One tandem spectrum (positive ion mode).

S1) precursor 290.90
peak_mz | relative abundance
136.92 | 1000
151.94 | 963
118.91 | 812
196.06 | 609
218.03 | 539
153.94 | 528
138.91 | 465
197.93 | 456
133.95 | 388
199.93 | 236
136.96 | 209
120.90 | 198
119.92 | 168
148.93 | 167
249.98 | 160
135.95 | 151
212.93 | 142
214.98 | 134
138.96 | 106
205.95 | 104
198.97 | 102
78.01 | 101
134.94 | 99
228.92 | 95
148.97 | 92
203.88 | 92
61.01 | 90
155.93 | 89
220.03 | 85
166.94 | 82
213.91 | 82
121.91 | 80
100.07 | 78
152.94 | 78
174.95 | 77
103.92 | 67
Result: Likely inorganic or metal-containing ion. A better scan would help confirm this. (p = 0.78). RT = 34.8 min

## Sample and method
Organism or sample type: Brachypodium distachyon
Acquired on: TripleTOF 6600
Preparation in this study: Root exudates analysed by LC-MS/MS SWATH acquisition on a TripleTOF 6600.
Method: LC-MS/MS SWATH, TripleTOF 6600
Material: root exudate
Data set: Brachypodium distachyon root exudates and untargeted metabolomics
Keywords: Untargeted metabolomics
Repository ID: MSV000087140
